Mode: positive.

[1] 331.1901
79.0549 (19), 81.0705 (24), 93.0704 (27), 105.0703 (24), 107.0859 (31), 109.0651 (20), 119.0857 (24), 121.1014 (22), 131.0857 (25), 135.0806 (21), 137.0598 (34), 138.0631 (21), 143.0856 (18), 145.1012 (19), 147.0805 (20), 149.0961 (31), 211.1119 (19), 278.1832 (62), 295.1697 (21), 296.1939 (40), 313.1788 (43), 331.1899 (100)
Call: The ion is C20H27O4+. Elutes at 8.8 min.
Fragment ions: 79.0549 C6H7+; 81.0705 C6H9+; 93.0704 C7H9+; 105.0703 C8H9+; 107.0859 C8H11+; 109.0651 C7H9O+; 119.0857 C9H11+; 121.1014 C9H13+; 131.0857 C10H11+; 135.0806 C9H11O+; 137.0598 C8H9O2+; 143.0856 C11H11+; 145.1012 C11H13+; 147.0805 C10H11O+; 149.0961 C10H13O+; 211.1119 C15H15O+; 295.1697 C20H23O2+ (2 H2O lost); 331.1899 C20H27O4+ (precursor)

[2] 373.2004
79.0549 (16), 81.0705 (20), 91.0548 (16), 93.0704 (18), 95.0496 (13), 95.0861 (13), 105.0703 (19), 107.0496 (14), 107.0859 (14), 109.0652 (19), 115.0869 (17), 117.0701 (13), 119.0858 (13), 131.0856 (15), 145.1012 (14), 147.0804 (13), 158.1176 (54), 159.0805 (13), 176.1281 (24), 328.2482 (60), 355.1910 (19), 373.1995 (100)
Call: The ion is C22H29O5+. Elutes at 8.8 min.
Fragment ions: 79.0549 C6H7+; 81.0705 C6H9+; 91.0548 C7H7+; 93.0704 C7H9+; 95.0496 C6H7O+; 95.0861 C7H11+; 105.0703 C8H9+; 107.0496 C7H7O+; 107.0859 C8H11+; 109.0652 C7H9O+; 117.0701 C9H9+; 119.0858 C9H11+; 131.0856 C10H11+; 145.1012 C11H13+; 147.0804 C10H11O+; 159.0805 C11H11O+; 355.1910 C22H27O4+ (H2O lost); 373.1995 C22H29O5+ (precursor)

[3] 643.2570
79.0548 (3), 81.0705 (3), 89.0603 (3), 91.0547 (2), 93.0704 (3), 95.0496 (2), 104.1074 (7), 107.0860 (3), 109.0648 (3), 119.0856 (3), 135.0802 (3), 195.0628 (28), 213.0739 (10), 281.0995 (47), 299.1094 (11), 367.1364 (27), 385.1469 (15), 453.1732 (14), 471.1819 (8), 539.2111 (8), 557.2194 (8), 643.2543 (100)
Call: Tentatively CC(O)CC(=O)OC(C)CC(=O)OC(C)CC(=O)OC(C)CC(=O)OC(C)CC(=O)OC(C)CC(=O)OC(C)CC(=O)O (C28H44O15, [M+Na]+). Likely class: Carboxylic acids and derivatives. Elutes at 8.8 min.
Fragment ions: 79.0548 C6H7+; 81.0705 C6H9+; 89.0603 C4H9O2+; 91.0547 C7H7+; 93.0704 C7H9+; 95.0496 C6H7O+; 107.0860 C8H11+; 109.0648 C7H9O+; 119.0856 C9H11+; 135.0802 C9H11O+; 195.0628 C8H12NaO4+; 213.0739 C8H14NaO5+; 281.0995 C12H18NaO6+; 299.1094 C12H20NaO7+; 367.1364 C16H24NaO8+; 385.1469 C16H26NaO9+; 453.1732 C20H30NaO10+; 557.2194 C24H38NaO13+ (C4H6O2 lost); 643.2543 C28H44NaO15+ (precursor)
Possible structures for C28H44O15 [M+Na]+ (probability): CC(O)CC(=O)OC(C)CC(=O)OC(C)CC(=O)OC(C)CC(=O)OC(C)CC(=O)OC(C)CC(=O)OC(C)CC(=O)O: 0.52; not listed: 0.48

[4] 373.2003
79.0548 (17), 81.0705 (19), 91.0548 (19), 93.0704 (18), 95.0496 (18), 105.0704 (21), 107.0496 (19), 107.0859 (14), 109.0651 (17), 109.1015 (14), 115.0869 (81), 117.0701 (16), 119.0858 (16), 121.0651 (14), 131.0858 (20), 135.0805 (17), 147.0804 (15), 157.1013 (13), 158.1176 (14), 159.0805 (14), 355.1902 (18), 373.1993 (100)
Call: Likely formula C22H28O5 ([M+H]+, ion C22H29O5+). Elutes at 8.9 min.
Fragment ions: 79.0548 C6H7+; 81.0705 C6H9+; 91.0548 C7H7+; 93.0704 C7H9+; 95.0496 C6H7O+; 105.0704 C8H9+; 107.0496 C7H7O+; 107.0859 C8H11+; 109.0651 C7H9O+; 109.1015 C8H13+; 117.0701 C9H9+; 119.0858 C9H11+; 121.0651 C8H9O+; 131.0858 C10H11+; 135.0805 C9H11O+; 147.0804 C10H11O+; 157.1013 C12H13+; 159.0805 C11H11O+; 355.1902 C22H27O4+ (H2O lost); 373.1993 C22H29O5+ (precursor)

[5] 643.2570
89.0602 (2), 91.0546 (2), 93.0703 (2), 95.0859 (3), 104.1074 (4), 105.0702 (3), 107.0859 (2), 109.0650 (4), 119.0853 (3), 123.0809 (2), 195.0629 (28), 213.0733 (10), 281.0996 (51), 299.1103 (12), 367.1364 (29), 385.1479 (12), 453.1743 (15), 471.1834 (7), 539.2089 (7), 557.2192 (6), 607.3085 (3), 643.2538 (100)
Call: Small ions: 119.0853 C9H11+, 109.0650 C7H9O+, 105.0702 C8H9+, 104.1074 C5H14NO+, 95.0859 C7H11+. Candidate ion formulas, none certain: C28H44NaO15+, score 0.23. Elutes at 8.9 min.

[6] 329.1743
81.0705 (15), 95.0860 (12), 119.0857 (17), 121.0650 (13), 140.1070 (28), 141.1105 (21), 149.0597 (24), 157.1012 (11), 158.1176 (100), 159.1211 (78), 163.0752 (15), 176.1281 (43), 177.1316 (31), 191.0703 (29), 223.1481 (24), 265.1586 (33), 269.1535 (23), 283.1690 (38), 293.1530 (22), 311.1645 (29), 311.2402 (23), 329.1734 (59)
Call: The ion is C20H25O4+. This scan alone may not settle the call. Elutes at 8.9 min.

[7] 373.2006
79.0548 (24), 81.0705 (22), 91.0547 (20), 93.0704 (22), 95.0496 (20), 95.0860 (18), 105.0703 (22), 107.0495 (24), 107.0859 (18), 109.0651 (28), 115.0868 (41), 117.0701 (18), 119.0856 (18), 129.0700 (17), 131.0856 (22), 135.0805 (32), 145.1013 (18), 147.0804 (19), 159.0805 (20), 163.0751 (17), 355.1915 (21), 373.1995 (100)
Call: The ion is C22H29O5+. Elutes at 9.0 min.
Fragment ions: 79.0548 C6H7+; 81.0705 C6H9+; 91.0547 C7H7+; 93.0704 C7H9+; 95.0496 C6H7O+; 95.0860 C7H11+; 105.0703 C8H9+; 107.0495 C7H7O+; 107.0859 C8H11+; 109.0651 C7H9O+; 117.0701 C9H9+; 119.0856 C9H11+; 129.0700 C10H9+; 131.0856 C10H11+; 135.0805 C9H11O+; 145.1013 C11H13+; 147.0804 C10H11O+; 159.0805 C11H11O+; 163.0751 C10H11O2+; 355.1915 C22H27O4+ (H2O lost); 373.1995 C22H29O5+ (precursor)
Possible structures for C22H28O5 [M+H]+ (probability): CC1=CC=CC(=O)OC(C=O)CC(C)=CC2CCCC(CC=CC(=O)C1)O2: 0.06; not listed: 0.94

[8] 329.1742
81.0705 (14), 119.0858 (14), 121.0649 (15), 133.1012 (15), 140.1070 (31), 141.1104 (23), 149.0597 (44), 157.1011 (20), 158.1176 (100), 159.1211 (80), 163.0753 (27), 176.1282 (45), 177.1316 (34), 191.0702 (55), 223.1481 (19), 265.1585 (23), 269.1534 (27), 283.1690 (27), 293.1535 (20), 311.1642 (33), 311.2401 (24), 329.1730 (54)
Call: Neutral losses: H2O to 311.1642, CH2O2 to 283.1690, C2H4O2 to 269.1534, CH2O2 + H2O to 265.1585. Small ions: 158.1176 C8H16NO2+, 157.1011 C12H13+, 140.1070 C8H14NO+, 133.1012 C10H13+, 121.0649 C8H9O+, 119.0858 C9H11+, 81.0705 C6H9+. Elutes at 9.0 min.

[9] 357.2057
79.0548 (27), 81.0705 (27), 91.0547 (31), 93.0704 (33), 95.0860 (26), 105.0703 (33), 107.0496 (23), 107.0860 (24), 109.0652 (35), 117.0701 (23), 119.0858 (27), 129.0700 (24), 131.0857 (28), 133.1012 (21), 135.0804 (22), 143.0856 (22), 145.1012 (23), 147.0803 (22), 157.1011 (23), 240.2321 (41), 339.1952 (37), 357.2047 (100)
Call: The ion is C22H29O4+. Elutes at 9.1 min.
Fragment ions: 79.0548 C6H7+; 81.0705 C6H9+; 91.0547 C7H7+; 93.0704 C7H9+; 95.0860 C7H11+; 105.0703 C8H9+; 107.0496 C7H7O+; 107.0860 C8H11+; 109.0652 C7H9O+; 117.0701 C9H9+; 119.0858 C9H11+; 129.0700 C10H9+; 131.0857 C10H11+; 133.1012 C10H13+; 135.0804 C9H11O+; 143.0856 C11H11+; 145.1012 C11H13+; 147.0803 C10H11O+; 157.1011 C12H13+; 339.1952 C22H27O3+ (H2O lost); 357.2047 C22H29O4+ (precursor)

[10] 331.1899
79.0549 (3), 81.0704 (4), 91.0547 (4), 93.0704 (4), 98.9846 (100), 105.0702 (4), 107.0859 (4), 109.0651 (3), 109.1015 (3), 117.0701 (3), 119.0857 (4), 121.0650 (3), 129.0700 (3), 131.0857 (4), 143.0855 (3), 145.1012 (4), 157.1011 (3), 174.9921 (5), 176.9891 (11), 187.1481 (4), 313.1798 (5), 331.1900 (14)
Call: The ion is C20H27O4+. Much of the strong signal is not assigned to this ion. Elutes at 9.2 min.

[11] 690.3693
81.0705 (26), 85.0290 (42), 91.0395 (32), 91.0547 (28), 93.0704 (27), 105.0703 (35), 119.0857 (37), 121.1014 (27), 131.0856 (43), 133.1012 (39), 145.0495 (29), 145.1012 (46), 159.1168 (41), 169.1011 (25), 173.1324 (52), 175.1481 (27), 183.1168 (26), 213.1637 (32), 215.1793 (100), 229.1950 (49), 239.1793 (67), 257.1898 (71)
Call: Tentative composition C33H56NO14+. Elutes at 9.2 min.
Fragment ions: 81.0705 C6H9+; 85.0290 C4H5O2+; 91.0395 C3H7O3+; 91.0547 C7H7+; 93.0704 C7H9+; 105.0703 C8H9+; 119.0857 C9H11+; 121.1014 C9H13+; 131.0856 C10H11+; 133.1012 C10H13+; 145.0495 C6H9O4+; 145.1012 C11H13+; 159.1168 C12H15+; 169.1011 C13H13+; 173.1324 C13H17+; 175.1481 C13H19+; 183.1168 C14H15+; 213.1637 C16H21+; 215.1793 C16H23+; 229.1950 C17H25+; 239.1793 C18H23+; 257.1898 C18H25O+

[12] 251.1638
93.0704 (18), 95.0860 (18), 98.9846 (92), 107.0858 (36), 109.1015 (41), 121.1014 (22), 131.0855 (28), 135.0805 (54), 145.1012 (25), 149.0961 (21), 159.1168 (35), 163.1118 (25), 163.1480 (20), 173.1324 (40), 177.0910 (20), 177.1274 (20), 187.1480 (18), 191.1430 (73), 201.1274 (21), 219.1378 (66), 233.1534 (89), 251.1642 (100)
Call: Likely formula C15H22O3 ([M+H]+, ion C15H23O3+). Elutes at 9.3 min.
Fragment ions: 93.0704 C7H9+; 95.0860 C7H11+; 107.0858 C8H11+; 109.1015 C8H13+; 121.1014 C9H13+; 131.0855 C10H11+; 135.0805 C9H11O+; 145.1012 C11H13+; 149.0961 C10H13O+; 159.1168 C12H15+ (C3H8O3 lost); 163.1118 C11H15O+ (C4H8O2 lost); 163.1480 C12H19+ (C3H4O3 lost); 173.1324 C13H17+ (C2H6O3 lost); 177.0910 C11H13O2+ (C4H10O lost); 177.1274 C12H17O+ (C3H6O2 lost); 187.1480 C14H19+ (CH2O2 + H2O lost); 191.1430 C13H19O+ (C2H4O2 lost); 201.1274 C14H17O+ (CH6O2 lost); 219.1378 C14H19O2+ (CH4O lost); 233.1534 C15H21O2+ (H2O lost); 251.1642 C15H23O3+ (precursor)

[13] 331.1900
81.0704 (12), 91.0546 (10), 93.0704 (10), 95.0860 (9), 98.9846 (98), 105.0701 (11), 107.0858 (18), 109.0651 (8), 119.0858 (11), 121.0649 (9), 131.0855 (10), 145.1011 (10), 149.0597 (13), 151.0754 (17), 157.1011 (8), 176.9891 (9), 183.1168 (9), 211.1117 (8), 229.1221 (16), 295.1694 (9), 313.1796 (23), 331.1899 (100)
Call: The ion is C20H27O4+. Elutes at 9.3 min.
Fragment ions: 81.0704 C6H9+; 91.0546 C7H7+; 93.0704 C7H9+; 95.0860 C7H11+; 105.0701 C8H9+; 107.0858 C8H11+; 109.0651 C7H9O+; 119.0858 C9H11+; 121.0649 C8H9O+; 131.0855 C10H11+; 145.1011 C11H13+; 149.0597 C9H9O2+; 151.0754 C9H11O2+; 157.1011 C12H13+; 183.1168 C14H15+; 211.1117 C15H15O+; 229.1221 C15H17O2+; 295.1694 C20H23O2+ (2 H2O lost); 313.1796 C20H25O3+ (H2O lost); 331.1899 C20H27O4+ (precursor)

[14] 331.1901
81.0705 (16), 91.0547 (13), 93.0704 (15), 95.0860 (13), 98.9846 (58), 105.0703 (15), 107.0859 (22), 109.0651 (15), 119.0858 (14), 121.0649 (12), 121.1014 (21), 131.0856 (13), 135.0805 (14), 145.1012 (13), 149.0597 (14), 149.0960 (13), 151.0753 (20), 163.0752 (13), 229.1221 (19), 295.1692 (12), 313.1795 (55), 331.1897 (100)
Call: The ion is C20H27O4+. Elutes at 9.4 min.
Fragment ions: 81.0705 C6H9+; 91.0547 C7H7+; 93.0704 C7H9+; 95.0860 C7H11+; 105.0703 C8H9+; 107.0859 C8H11+; 109.0651 C7H9O+; 119.0858 C9H11+; 121.0649 C8H9O+; 121.1014 C9H13+; 131.0856 C10H11+; 135.0805 C9H11O+; 145.1012 C11H13+; 149.0597 C9H9O2+; 149.0960 C10H13O+; 151.0753 C9H11O2+; 163.0752 C10H11O2+; 229.1221 C15H17O2+; 295.1692 C20H23O2+ (2 H2O lost); 313.1795 C20H25O3+ (H2O lost); 331.1897 C20H27O4+ (precursor)

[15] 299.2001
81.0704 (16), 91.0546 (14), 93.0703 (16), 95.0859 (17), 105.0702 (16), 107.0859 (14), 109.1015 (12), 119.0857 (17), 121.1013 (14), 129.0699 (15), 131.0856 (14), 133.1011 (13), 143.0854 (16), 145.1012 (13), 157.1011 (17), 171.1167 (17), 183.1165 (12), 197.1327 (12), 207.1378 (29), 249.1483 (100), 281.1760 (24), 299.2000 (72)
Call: The ion is C20H27O2+. Elutes at 9.5 min.
Fragment ions: 81.0704 C6H9+; 91.0546 C7H7+; 93.0703 C7H9+; 95.0859 C7H11+; 105.0702 C8H9+; 107.0859 C8H11+; 109.1015 C8H13+; 119.0857 C9H11+; 121.1013 C9H13+; 129.0699 C10H9+; 131.0856 C10H11+; 133.1011 C10H13+; 143.0854 C11H11+; 145.1012 C11H13+; 157.1011 C12H13+; 171.1167 C13H15+; 183.1165 C14H15+; 197.1327 C15H17+; 207.1378 C13H19O2+ (C7H8 lost); 299.2000 C20H27O2+ (precursor)

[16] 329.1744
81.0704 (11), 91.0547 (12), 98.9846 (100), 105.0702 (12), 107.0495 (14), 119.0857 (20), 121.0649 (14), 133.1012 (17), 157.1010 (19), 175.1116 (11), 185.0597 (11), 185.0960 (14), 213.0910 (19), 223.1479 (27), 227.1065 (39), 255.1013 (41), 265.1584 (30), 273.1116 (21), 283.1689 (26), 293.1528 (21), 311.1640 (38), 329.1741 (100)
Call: The ion is C20H25O4+. Elutes at 9.5 min.
Fragment ions: 81.0704 C6H9+; 91.0547 C7H7+; 105.0702 C8H9+; 107.0495 C7H7O+; 119.0857 C9H11+; 121.0649 C8H9O+; 133.1012 C10H13+; 157.1010 C12H13+; 175.1116 C12H15O+; 185.0597 C12H9O2+; 185.0960 C13H13O+; 213.0910 C14H13O2+; 223.1479 C17H19+; 227.1065 C15H15O2+; 255.1013 C16H15O3+ (C4H10O lost); 265.1584 C19H21O+ (CH2O2 + H2O lost); 273.1116 C16H17O4+ (C4H8 lost); 283.1689 C19H23O2+ (CH2O2 lost); 293.1528 C20H21O2+ (2 H2O lost); 311.1640 C20H23O3+ (H2O lost); 329.1741 C20H25O4+ (precursor)

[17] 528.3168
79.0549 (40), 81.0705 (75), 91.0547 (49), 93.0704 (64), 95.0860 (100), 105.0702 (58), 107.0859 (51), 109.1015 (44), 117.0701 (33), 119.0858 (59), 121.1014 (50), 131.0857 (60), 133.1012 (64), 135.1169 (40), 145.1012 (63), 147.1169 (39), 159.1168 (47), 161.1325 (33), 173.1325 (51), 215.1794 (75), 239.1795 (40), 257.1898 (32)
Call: Tentative composition C27H46NO9+. Elutes at 9.6 min.
Fragment ions: 79.0549 C6H7+; 81.0705 C6H9+; 91.0547 C7H7+; 93.0704 C7H9+; 95.0860 C7H11+; 105.0702 C8H9+; 107.0859 C8H11+; 109.1015 C8H13+; 117.0701 C9H9+; 119.0858 C9H11+; 121.1014 C9H13+; 131.0857 C10H11+; 133.1012 C10H13+; 135.1169 C10H15+; 145.1012 C11H13+; 147.1169 C11H15+; 159.1168 C12H15+; 161.1325 C12H17+; 173.1325 C13H17+; 215.1794 C16H23+; 239.1795 C18H23+; 257.1898 C18H25O+

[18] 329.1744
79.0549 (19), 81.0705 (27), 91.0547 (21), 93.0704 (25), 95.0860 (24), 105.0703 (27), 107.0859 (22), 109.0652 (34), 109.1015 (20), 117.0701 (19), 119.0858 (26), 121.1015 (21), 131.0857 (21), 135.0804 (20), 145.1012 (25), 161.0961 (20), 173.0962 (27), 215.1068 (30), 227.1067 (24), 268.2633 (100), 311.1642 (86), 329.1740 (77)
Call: Likely formula C20H24O4 ([M+H]+, ion C20H25O4+). Elutes at 9.7 min.
Fragment ions: 79.0549 C6H7+; 81.0705 C6H9+; 91.0547 C7H7+; 93.0704 C7H9+; 95.0860 C7H11+; 105.0703 C8H9+; 107.0859 C8H11+; 109.0652 C7H9O+; 109.1015 C8H13+; 117.0701 C9H9+; 119.0858 C9H11+; 121.1015 C9H13+; 131.0857 C10H11+; 135.0804 C9H11O+; 145.1012 C11H13+; 161.0961 C11H13O+; 173.0962 C12H13O+; 215.1068 C14H15O2+; 227.1067 C15H15O2+; 311.1642 C20H23O3+ (H2O lost); 329.1740 C20H25O4+ (precursor)
Possible structures for C20H24O4 [M+H]+ (probability): Crocetin, CC(C=CC=C(C)C(=O)O)=CC=CC=C(C)C=CC=C(C)C(=O)O: 0.24; not listed: 0.76

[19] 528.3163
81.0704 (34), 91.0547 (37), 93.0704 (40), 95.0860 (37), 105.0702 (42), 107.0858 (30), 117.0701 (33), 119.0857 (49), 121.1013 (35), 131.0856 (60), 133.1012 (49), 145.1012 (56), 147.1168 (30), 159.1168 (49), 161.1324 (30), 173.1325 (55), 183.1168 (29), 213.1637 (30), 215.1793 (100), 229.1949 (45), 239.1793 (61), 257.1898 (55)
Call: Tentative composition C27H46NO9+. Elutes at 9.7 min.
Fragment ions: 81.0704 C6H9+; 91.0547 C7H7+; 93.0704 C7H9+; 95.0860 C7H11+; 105.0702 C8H9+; 107.0858 C8H11+; 117.0701 C9H9+; 119.0857 C9H11+; 121.1013 C9H13+; 131.0856 C10H11+; 133.1012 C10H13+; 145.1012 C11H13+; 147.1168 C11H15+; 159.1168 C12H15+; 161.1324 C12H17+; 173.1325 C13H17+; 183.1168 C14H15+; 213.1637 C16H21+; 215.1793 C16H23+; 229.1949 C17H25+; 239.1793 C18H23+; 257.1898 C18H25O+

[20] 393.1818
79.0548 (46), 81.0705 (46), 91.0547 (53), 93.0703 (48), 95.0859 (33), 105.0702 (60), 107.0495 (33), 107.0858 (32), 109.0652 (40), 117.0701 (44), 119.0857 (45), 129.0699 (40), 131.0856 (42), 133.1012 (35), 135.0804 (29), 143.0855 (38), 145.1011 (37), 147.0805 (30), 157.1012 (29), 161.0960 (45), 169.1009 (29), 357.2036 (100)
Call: Small ions: 169.1009 C13H13+, 157.1012 C12H13+, 145.1011 C11H13+, 143.0855 C11H11+, 135.0804 C9H11O+, 133.1012 C10H13+, 131.0856 C10H11+, 129.0699 C10H9+, 119.0857 C9H11+, 117.0701 C9H9+, 109.0652 C7H9O+, 107.0858 C8H11+, 107.0495 C7H7O+, 105.0702 C8H9+, 95.0859 C7H11+, 93.0703 C7H9+, 91.0547 C7H7+, 81.0705 C6H9+, 79.0548 C6H7+. Elutes at 9.8 min.

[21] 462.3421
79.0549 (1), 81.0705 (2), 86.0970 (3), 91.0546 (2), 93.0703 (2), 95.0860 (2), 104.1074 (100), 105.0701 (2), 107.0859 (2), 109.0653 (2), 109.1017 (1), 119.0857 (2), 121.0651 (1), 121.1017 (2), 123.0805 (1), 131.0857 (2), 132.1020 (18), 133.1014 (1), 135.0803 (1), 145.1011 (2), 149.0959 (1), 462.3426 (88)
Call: [M+H]+ of C24H47NO7; a weak lead is LDGCC 14:0, CCCCCCCCCCCCCC(=O)OCC(O)COC(OCC[N+](C)(C)C)C(=O)[O-] or something close to it. Elutes at 10.0 min.
Fragment ions: 104.1074 C5H14NO+; 132.1020 C6H14NO2+; 462.3426 C24H48NO7+ (precursor)
Possible structures for C24H47NO7 [M+H]+ (probability): LDGCC 14:0, CCCCCCCCCCCCCC(=O)OCC(O)COC(OCC[N+](C)(C)C)C(=O)[O-]: 0.62; not listed: 0.38

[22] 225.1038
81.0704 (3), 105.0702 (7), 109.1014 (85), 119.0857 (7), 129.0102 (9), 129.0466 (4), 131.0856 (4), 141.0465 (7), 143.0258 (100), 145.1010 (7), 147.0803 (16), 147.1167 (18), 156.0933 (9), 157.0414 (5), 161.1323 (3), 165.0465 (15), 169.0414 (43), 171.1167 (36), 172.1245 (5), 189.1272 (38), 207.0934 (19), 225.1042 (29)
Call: Likely formula C13H17ClO ([M+H]+, ion C13H18ClO+). Elutes at 10.0 min.
Fragment ions: 105.0702 C8H9+; 109.1014 C8H13+; 119.0857 C9H11+; 129.0102 C6H6ClO+ (C7H12 lost); 129.0466 C7H10Cl+ (C6H8O lost); 131.0856 C10H11+ (C3H7ClO lost); 141.0465 C8H10Cl+ (C5H8O lost); 143.0258 C7H8ClO+ (C6H10 lost); 145.1010 C11H13+ (C2H5ClO lost); 147.0803 C10H11O+ (C3H7Cl lost); 147.1167 C11H15+ (C2H3ClO lost); 157.0414 C8H10ClO+ (C5H8 lost); 165.0465 C10H10Cl+ (C3H8O lost); 169.0414 C9H10ClO+ (C4H8 lost); 171.1167 C13H15+ (H3ClO lost); 189.1272 C13H17O+ (HCl lost); 207.0934 C13H16Cl+ (H2O lost); 225.1042 C13H18ClO+ (precursor)

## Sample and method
Source given for the study: environmental samples
MS platform: Q Exactive
Preparation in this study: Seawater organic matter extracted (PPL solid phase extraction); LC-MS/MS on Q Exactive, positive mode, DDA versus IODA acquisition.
Run details: material: seawater dissolved organic matter; method: DDA acquisition, positive mode
Project: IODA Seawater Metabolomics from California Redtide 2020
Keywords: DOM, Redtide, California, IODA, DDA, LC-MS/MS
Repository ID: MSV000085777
